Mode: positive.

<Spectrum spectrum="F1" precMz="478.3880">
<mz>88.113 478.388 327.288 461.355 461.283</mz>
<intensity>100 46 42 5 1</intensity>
<annotation>"C5H14N+" "precursor" "C20H39O3+" "" ""</annotation>
</Spectrum>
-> Best ion formula, uncertain: C29H52NO4+. Class: Steroids and steroid derivatives. Retention time: 6.0 min.

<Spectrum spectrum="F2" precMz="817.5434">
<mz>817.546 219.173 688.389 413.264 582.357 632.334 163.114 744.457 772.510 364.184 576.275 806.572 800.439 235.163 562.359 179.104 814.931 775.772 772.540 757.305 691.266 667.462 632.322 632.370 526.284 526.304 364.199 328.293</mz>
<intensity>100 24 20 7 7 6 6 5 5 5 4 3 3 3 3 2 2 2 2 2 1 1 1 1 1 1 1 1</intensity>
<annotation>"precursor" "" "" "C21H37N2O6+" "" "C36H46N3O7+" "" "C44H62N3O7+" "" "" "C32H38N3O7+" "" "" "" "" "C6H15N2O4+" "" "" "" "" "" "" "" "C37H50N3O6+" "" "" "" "C18H38N3O2+"</annotation>
</Spectrum>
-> Best ion formula, uncertain: C48H73N4O7+. This scan alone may not settle the call. Retention time: 6.0 min.

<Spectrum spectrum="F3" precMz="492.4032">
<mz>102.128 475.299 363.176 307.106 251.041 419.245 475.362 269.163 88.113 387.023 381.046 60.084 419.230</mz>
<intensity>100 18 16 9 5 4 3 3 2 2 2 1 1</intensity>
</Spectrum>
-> Small ions: 102.128 C6H16N+. Candidate ion formulas, none certain: C30H54NO4+ (42% of fragment height). Retention time: 6.1 min.

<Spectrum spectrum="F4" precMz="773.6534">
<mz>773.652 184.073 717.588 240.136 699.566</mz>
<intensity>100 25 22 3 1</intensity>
<annotation>"precursor" "C5H15NO4P+" "C40H82N2O6P+" "C9H23NO4P+" ""</annotation>
</Spectrum>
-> Ion C44H90N2O6P+, likely [M+H]+ of C44H89N2O6P; structure open. Class: Sphingolipids. Retention time: 6.3 min.

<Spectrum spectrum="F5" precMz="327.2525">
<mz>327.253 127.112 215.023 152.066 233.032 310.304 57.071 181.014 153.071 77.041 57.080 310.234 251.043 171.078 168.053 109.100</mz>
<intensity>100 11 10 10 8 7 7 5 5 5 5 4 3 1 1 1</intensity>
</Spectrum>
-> Best ion formula, uncertain: C19H35O4+. The call may need more than this one scan. Retention time: 6.3 min.

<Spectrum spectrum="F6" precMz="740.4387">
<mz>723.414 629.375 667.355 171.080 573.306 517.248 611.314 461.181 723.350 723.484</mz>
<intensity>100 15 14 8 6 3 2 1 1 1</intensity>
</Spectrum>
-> Precursor loses NH3 to 723.414. Retention time: 6.4 min.

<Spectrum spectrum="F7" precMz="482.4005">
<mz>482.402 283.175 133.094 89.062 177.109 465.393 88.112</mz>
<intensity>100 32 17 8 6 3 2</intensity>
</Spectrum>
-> Ion C25H56NO7+, likely [M+NH4]+ of C25H52O7; structure open. Retention time: 6.6 min.

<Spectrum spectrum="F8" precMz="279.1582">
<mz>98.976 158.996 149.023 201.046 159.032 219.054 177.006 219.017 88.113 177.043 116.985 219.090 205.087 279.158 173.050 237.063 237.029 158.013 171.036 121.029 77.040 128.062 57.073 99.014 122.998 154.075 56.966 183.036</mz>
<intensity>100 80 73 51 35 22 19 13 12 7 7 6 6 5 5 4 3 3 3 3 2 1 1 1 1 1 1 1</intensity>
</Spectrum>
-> Likely calcium adduct ion: CaC10H27N2O4+. Retention time: 6.8 min.

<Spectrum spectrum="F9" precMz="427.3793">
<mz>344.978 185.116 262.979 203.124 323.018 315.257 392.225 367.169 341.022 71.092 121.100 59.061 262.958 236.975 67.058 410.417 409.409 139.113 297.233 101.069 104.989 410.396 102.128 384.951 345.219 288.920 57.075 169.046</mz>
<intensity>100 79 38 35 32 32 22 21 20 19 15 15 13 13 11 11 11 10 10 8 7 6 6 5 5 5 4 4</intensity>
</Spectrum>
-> Best ion formula, uncertain: C26H51O4+. This scan alone may not settle the call. Retention time: 6.8 min.

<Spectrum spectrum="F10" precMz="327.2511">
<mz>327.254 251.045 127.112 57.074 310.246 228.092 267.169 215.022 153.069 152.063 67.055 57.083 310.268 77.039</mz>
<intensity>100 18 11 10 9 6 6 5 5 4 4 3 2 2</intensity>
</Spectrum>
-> Small ions: 77.039 C6H5+, 67.055 C5H7+. Retention time: 6.9 min.

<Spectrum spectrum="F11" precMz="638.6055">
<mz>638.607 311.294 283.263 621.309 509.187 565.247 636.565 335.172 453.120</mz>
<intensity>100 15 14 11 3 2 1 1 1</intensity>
<annotation>"precursor" "C20H39O2+" "C18H35O2+" "" "" "" "" "" ""</annotation>
</Spectrum>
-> Best ion formula, uncertain: C40H80NO4+. Retention time: 6.9 min.

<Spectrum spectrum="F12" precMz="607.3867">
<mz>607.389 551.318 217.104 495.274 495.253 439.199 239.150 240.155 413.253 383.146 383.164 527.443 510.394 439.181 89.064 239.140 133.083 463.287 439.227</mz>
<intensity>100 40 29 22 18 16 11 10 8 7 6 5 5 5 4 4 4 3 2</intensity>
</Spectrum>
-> Best ion formula, uncertain: C38H56O4P+. This scan alone may not settle the call. Retention time: 7.0 min.

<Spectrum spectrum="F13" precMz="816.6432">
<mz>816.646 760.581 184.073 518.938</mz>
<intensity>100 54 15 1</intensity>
<annotation>"precursor" "C42H83NO8P+" "C5H15NO4P+" ""</annotation>
</Spectrum>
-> Ion C46H91NO8P+, likely [M+H]+ of C46H90NO8P; structure open. Retention time: 7.0 min.

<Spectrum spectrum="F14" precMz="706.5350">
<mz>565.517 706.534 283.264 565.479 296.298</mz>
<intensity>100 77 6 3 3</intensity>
<annotation>"C36H69O4+" "precursor" "C18H35O2+" "" ""</annotation>
</Spectrum>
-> Best ion formula, uncertain: C38H77NO8P+. Class: Glycerophospholipids. Retention time: 7.0 min.

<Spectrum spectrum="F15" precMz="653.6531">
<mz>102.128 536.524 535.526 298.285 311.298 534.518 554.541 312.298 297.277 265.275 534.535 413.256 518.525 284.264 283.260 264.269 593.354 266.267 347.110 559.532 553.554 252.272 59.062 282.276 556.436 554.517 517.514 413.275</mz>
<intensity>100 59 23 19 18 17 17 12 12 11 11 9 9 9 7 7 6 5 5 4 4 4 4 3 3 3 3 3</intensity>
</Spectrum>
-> Small ions: 102.128 C6H16N+. Candidate ion formulas, none certain: C41H85N2O3+ (51% of fragment height). Retention time: 7.2 min.

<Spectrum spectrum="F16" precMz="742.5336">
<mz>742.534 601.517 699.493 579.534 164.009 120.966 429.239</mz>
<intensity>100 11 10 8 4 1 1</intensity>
<annotation>"precursor" "C37H70NaO4+" "C37H73NaO8P+" "" "C2H8NNaO4P+" "" "C20H39NaO6P+"</annotation>
</Spectrum>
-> Tentatively the lipid PE 34:0 (C39H78NO8P, [M+Na]+). Retention time: 7.3 min.

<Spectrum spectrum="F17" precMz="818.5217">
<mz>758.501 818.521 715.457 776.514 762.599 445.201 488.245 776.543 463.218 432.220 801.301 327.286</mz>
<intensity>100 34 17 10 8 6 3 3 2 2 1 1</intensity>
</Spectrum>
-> Precursor loses C2H2O to 776.514, C2H4O2 to 758.501. Retention time: 7.3 min.

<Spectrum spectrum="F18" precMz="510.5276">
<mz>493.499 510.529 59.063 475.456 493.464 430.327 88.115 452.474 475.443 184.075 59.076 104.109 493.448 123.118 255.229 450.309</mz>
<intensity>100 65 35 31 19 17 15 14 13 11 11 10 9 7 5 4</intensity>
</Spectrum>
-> Precursor loses NH3 to 493.499. Small ions: 123.118 C9H15+. Retention time: 7.3 min.

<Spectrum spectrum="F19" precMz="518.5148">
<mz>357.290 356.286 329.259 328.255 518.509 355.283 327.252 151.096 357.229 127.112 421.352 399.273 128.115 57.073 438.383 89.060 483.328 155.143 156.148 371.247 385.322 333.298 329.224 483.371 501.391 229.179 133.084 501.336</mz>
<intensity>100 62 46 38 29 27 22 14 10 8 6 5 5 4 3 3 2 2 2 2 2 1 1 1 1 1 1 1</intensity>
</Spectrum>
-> Best ion formula, uncertain: C31H68NO4+. Some main peaks are unassigned, so the spectrum may be mixed. Retention time: 7.6 min.

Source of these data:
Sample origin: Homo sapiens
Method: positive mode
Material: vitreous body
Clinical group: epiretinal membrane
Title: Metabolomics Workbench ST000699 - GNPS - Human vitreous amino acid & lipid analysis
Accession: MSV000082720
